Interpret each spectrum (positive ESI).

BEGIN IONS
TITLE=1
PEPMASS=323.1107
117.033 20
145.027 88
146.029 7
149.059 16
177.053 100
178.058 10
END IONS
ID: [M+H-H2O]+ of C16H20O8; a weak lead is COc1cc(C=CC(=O)OC2C(C)OC(O)C(O)C2O)ccc1O or something close to it. Elutes at 3.1 min.
Ranked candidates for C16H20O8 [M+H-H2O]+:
  COc1cc(C=CC(=O)OC2C(C)OC(O)C(O)C2O)ccc1O, p=0.40
  COc1cc(C=CC(=O)OC2C(O)C(C)OC(O)C2O)ccc1O, p=0.06
  COc1cc(C=CC(=O)OC2C(O)OC(C)C(O)C2O)ccc1O, p=0.06
  other, p=0.48
Annotated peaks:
  177.053 C10H9O3+ loss of C6H10O4
  149.059 C9H9O2+ loss of C7H10O5
  145.027 C9H5O2+ loss of C7H14O5
  117.033 C8H5O+

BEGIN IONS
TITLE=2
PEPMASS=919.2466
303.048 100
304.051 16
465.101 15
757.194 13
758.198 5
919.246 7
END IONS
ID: [M]+ of C42H47O23; a weak lead is Delphinidin-3-coumaroyl rutinoside-5-glucoside, CC1OC(OCC2OC(Oc3cc4c(OC5OC(CO)C(O)C(O)C5O)cc(O)cc4[o+]c3-c3cc(O)c(O)c(O)c3)C(O)C(O)C2O)C(O)C(O)C1OC(=O)C=Cc1ccc(O)cc1 or something close to it. Elutes at 3.1 min.
Ranked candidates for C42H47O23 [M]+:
  Delphinidin-3-coumaroyl rutinoside-5-glucoside, CC1OC(OCC2OC(Oc3cc4c(OC5OC(CO)C(O)C(O)C5O)cc(O)cc4[o+]c3-c3cc(O)c(O)c(O)c3)C(O)C(O)C2O)C(O)C(O)C1OC(=O)C=Cc1ccc(O)cc1, p=0.54
  CC1OC(OCC2OC(Oc3cc4c(OC5OC(CO)C(O)C(O)C5O)cc(O)cc4[o+]c3-c3cc(O)c(O)c(O)c3)C(O)C(O)C2O)C(O)C(OC(=O)C=Cc2ccc(O)cc2)C1O, p=0.04
  other, p=0.42
Annotated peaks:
  919.246 C42H47O23+ precursor
  757.194 C36H37O18+ loss of C6H10O5
  465.101 C21H21O12+
  303.048 C15H11O7+

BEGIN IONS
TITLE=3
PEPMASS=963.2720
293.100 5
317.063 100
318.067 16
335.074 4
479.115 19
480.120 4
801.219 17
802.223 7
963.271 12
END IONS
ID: [M]+ of C44H51O24; a weak lead is COc1cc(C=CC(=O)OC2C(C)OC(OCC3OC(Oc4cc5c(OC6OC(CO)C(O)C(O)C6O)cc(O)cc5[o+]c4-c4cc(O)c(O)c(OC)c4)C(O)C(O)C3O)C(O)C2O)ccc1O or something close to it. Likely class: Flavonoids. Elutes at 3.3 min.
Ranked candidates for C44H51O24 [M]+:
  COc1cc(C=CC(=O)OC2C(C)OC(OCC3OC(Oc4cc5c(OC6OC(CO)C(O)C(O)C6O)cc(O)cc5[o+]c4-c4cc(O)c(O)c(OC)c4)C(O)C(O)C3O)C(O)C2O)ccc1O, p=0.33
  COc1ccc(C=CC(=O)OC2C(C)OC(OCC3OC(Oc4cc5c(OC6OC(CO)C(O)C(O)C6O)cc(O)cc5[o+]c4-c4cc(O)c(O)c(OC)c4)C(O)C(O)C3O)C(O)C2O)cc1O, p=0.04
  COc1cc(C=CC(=O)OC2C(O)C(C)OC(OC3C(CO)OC(Oc4cc5c(OC6OC(CO)C(O)C(O)C6O)cc(O)cc5[o+]c4-c4cc(O)c(O)c(OC)c4)C(O)C3O)C2O)ccc1O, p=0.04
  other, p=0.59
Annotated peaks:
  963.271 C44H51O24+ precursor
  801.219 C38H41O19+ loss of C6H10O5
  335.074 C16H15O8+
  317.063 C16H13O7+
  293.100 C15H17O6+

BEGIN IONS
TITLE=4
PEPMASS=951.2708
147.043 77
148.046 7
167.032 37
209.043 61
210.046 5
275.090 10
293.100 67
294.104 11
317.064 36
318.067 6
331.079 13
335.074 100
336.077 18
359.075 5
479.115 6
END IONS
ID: Likely formula C43H50O24 ([M+H]+, ion C43H51O24+). Likely class: Flavonoids. Elutes at 3.3 min.
Annotated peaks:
  359.075 C18H15O8+
  335.074 C16H15O8+
  331.079 C17H15O7+
  317.064 C16H13O7+
  293.100 C15H17O6+
  275.090 C15H15O5+
  209.043 C10H9O5+
  167.032 C8H7O4+
  147.043 C9H7O2+

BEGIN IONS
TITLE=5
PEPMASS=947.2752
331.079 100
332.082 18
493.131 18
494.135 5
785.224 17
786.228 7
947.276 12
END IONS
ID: [M]+ of C44H51O23; a weak lead is Malvidin-3-(p-coumaroyl)-rutinoside-5-glucoside, COc1cc(-c2[o+]c3cc(O)cc(OC4OC(CO)C(O)C(O)C4O)c3cc2OC2OC(COC3OC(C)C(OC(=O)C=Cc4ccc(O)cc4)C(O)C3O)C(O)C(O)C2O)cc(OC)c1O or something close to it. Elutes at 3.3 min.
Ranked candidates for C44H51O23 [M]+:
  Malvidin-3-(p-coumaroyl)-rutinoside-5-glucoside, COc1cc(-c2[o+]c3cc(O)cc(OC4OC(CO)C(O)C(O)C4O)c3cc2OC2OC(COC3OC(C)C(OC(=O)C=Cc4ccc(O)cc4)C(O)C3O)C(O)C(O)C2O)cc(OC)c1O, p=0.52
  COc1cc(-c2[o+]c3cc(O)cc(OC4OC(CO)C(O)C(O)C4O)c3cc2OC2OC(COC3OC(C)C(O)C(O)C3O)C(O)C(OC(=O)C=Cc3ccc(O)cc3)C2O)cc(OC)c1O, p=0.04
  other, p=0.44
Annotated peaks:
  947.276 C44H51O23+ precursor
  785.224 C38H41O18+ loss of C6H10O5
  493.131 C23H25O12+
  331.079 C17H15O7+

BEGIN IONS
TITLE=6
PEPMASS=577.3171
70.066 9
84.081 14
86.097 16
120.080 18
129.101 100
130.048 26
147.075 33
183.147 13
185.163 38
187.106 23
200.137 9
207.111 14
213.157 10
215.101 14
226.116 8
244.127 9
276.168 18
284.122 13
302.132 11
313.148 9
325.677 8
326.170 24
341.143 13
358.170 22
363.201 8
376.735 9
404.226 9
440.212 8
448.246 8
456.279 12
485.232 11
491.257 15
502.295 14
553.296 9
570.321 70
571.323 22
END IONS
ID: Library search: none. No formula scored well. Fragments with one fitting formula: 147.075 C5H11N2O3+, 86.097 C5H12N+, 84.081 C5H10N+, 70.066 C4H8N+. Elutes at 3.4 min.

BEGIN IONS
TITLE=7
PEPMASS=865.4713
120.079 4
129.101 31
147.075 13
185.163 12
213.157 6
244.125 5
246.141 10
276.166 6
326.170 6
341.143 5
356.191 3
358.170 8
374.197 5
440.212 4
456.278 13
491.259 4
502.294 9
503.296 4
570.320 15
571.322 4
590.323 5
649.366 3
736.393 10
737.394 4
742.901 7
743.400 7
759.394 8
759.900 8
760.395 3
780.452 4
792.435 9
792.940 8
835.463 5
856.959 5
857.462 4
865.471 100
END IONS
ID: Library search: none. No formula scored well. Losses from the precursor: CH2O to 835.463. Fragments with one fitting formula: 147.075 C5H11N2O3+. Elutes at 3.4 min.

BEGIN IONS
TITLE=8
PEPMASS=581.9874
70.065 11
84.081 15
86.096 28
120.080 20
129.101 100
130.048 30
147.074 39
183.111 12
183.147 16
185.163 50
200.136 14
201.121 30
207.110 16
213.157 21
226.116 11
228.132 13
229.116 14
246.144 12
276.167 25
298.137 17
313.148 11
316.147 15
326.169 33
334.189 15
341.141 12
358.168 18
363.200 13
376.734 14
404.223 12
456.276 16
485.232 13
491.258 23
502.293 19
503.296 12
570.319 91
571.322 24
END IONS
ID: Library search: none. No formula scored well. Fragments with one fitting formula: 86.096 C5H12N+, 84.081 C5H10N+, 70.065 C4H8N+. Elutes at 3.5 min.

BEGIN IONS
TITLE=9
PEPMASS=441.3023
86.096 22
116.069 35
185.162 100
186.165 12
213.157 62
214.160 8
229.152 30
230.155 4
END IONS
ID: Ion formula probably C22H41N4O5+. This scan alone may not settle the call. Elutes at 3.5 min.
Annotated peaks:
  229.152 C11H21N2O3+
  213.157 C11H21N2O2+
  185.162 C10H21N2O+
  116.069 C5H10NO2+
  86.096 C5H12N+

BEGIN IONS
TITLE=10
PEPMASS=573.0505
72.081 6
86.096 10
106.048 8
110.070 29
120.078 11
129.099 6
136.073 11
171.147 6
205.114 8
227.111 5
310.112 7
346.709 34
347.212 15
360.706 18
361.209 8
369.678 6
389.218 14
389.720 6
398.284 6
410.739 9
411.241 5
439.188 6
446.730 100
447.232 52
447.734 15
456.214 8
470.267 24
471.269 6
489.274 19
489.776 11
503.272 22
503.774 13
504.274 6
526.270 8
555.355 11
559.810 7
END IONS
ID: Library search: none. No formula scored well. Fragments with one fitting formula: 106.048 C3H8NO3+, 86.096 C5H12N+, 72.081 C4H10N+. Elutes at 3.6 min.

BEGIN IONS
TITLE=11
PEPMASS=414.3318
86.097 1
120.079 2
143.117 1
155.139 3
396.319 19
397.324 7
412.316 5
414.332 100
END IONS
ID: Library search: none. No formula scored well. Losses from the precursor: H2O to 396.319. Fragments with one fitting formula: 86.097 C5H12N+. Elutes at 3.6 min.

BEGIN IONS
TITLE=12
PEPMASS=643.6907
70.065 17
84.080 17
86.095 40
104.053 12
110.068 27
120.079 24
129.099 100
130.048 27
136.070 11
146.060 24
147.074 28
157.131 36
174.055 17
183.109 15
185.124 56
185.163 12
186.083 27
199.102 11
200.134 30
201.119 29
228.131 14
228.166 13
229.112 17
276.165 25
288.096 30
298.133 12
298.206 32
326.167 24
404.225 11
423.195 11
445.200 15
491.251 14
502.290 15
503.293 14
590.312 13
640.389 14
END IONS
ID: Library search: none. No formula scored well. Fragments with one fitting formula: 86.095 C5H12N+, 84.080 C5H10N+, 70.065 C4H8N+. Elutes at 3.8 min.

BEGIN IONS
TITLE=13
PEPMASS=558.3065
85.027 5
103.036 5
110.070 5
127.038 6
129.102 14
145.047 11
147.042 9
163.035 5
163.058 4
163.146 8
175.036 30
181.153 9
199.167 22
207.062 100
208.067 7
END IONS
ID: Ion formula probably C24H48NO13+. This scan alone may not settle the call. Much of the strong signal is not assigned to this ion. Elutes at 3.9 min.

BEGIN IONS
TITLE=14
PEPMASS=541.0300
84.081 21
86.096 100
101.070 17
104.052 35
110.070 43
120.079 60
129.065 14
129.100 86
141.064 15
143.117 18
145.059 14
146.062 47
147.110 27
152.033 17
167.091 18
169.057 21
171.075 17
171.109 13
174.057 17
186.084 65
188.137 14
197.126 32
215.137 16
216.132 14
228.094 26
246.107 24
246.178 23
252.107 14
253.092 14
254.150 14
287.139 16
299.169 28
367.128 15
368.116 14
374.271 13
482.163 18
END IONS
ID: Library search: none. No formula scored well. Fragments with one fitting formula: 101.070 C4H9N2O+, 86.096 C5H12N+, 84.081 C5H10N+. Elutes at 4.0 min.

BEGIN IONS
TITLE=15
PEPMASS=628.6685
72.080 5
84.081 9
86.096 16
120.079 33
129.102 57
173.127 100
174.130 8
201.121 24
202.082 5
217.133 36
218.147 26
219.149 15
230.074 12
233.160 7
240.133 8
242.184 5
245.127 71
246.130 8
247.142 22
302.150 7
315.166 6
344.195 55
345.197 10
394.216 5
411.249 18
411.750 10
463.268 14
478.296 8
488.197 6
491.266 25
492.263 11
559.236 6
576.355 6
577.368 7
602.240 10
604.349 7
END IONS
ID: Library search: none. No formula scored well. Fragments with one fitting formula: 86.096 C5H12N+, 84.081 C5H10N+, 72.080 C4H10N+. Elutes at 4.2 min.

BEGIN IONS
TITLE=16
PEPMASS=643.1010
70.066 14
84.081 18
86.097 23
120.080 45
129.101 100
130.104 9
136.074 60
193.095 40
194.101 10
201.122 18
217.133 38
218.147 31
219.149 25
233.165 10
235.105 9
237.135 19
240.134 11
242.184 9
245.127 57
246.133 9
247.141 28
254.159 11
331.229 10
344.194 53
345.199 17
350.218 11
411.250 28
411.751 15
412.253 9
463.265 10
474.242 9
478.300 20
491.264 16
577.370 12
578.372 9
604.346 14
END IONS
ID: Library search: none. No formula scored well. Fragments with one fitting formula: 86.097 C5H12N+, 84.081 C5H10N+, 70.066 C4H8N+. Elutes at 4.3 min.

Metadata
Sample origin: Solanum tuberosum
Mass spectrometer: maXis
Study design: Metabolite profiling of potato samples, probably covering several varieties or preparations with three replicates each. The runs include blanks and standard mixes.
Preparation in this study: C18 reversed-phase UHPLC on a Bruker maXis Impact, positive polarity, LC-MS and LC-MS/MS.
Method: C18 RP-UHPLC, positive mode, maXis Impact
Data set: Food potato 2018
MassIVE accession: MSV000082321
